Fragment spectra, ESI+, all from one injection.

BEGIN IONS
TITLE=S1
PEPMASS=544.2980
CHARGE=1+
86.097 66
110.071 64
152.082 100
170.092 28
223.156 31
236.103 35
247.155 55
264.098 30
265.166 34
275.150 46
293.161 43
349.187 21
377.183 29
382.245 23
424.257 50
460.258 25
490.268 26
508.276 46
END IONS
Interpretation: Losses from the precursor: 2 H2O to 508.276, 3 H2O to 490.268, C6H10O5 to 382.245. Small ions: 170.092 C7H12N3O2+, 152.082 C7H10N3O+, 110.071 C5H8N3+, 86.097 C5H12N+. Eluted at 2.0 min.

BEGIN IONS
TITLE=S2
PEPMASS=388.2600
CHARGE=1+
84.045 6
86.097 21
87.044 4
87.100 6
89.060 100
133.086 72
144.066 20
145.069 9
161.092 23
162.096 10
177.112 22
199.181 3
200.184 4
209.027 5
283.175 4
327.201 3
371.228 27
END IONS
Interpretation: Small ions: 161.092 C6H13N2O3+, 144.066 C6H10NO3+, 133.086 C6H13O3+, 89.060 C4H9O2+, 86.097 C5H12N+, 84.045 C4H6NO+. Eluted at 2.0 min.

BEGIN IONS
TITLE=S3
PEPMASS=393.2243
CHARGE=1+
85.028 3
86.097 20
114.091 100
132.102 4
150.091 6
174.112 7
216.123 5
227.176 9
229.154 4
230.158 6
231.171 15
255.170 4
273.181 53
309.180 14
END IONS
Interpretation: Likely formula C17H32N2O8 ([M+H]+, ion C17H33N2O8+). Eluted at 2.3 min.
Assigned peaks: 86.097: C5H12N+; 114.091: C6H12NO+; 132.102: C6H14NO2+; 150.091: C9H12NO+; 174.112: C8H16NO3+; 216.123: C10H18NO4+ (loss of C7H15NO4); 227.176: C12H23N2O2+ (loss of C5H10O6); 231.171: C11H23N2O3+ (loss of C6H10O5); 273.181: C13H25N2O4+ (loss of C4H8O4); 309.180: C16H25N2O4+ (loss of CH8O4)

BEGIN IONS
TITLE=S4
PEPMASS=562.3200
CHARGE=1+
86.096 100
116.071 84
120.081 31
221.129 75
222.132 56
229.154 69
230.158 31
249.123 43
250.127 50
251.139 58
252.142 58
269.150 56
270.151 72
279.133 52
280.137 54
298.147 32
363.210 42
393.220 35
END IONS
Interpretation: Small ions: 120.081 C8H10N+, 116.071 C5H10NO2+, 86.096 C5H12N+. Eluted at 2.5 min.

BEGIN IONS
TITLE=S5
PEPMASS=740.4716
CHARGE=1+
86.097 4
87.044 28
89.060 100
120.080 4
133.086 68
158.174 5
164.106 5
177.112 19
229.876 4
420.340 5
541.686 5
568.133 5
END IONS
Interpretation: Small ions: 133.086 C6H13O3+, 89.060 C4H9O2+, 87.044 C4H7O2+. Candidate ion formulas, none certain: C43H66NO9+ 0.29. Eluted at 2.7 min.

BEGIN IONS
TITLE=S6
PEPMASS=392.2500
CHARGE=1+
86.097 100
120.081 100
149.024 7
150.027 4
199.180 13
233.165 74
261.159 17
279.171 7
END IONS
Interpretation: Small ions: 120.081 C8H10N+, 86.097 C5H12N+. Eluted at 2.9 min.

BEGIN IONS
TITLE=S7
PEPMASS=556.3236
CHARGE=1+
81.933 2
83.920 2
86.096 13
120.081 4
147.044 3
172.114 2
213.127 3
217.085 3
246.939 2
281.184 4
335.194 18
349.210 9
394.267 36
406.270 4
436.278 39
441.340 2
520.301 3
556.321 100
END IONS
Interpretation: Small ions: 120.081 C8H10N+, 86.096 C5H12N+. Eluted at 3.1 min.

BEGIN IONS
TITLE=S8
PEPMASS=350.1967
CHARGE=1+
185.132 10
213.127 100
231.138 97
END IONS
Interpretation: Tentative composition C19H28NO5+. Eluted at 3.4 min.
Assigned peaks: 185.132: C14H17+ (loss of C5H11NO5); 213.127: C15H17O+ (loss of C4H11NO4); 231.138: C15H19O2+ (loss of C4H9NO3)

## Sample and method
Source: Zea mays, Bacillus subtilis
Instrument: Q-Exactive
Preparation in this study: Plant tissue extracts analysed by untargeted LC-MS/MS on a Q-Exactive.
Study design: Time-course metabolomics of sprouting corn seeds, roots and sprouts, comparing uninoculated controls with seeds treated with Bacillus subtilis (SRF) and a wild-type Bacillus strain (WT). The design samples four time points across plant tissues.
Sample: material: seed; time: time point T3
Study: Corn Time Laps II
MassIVE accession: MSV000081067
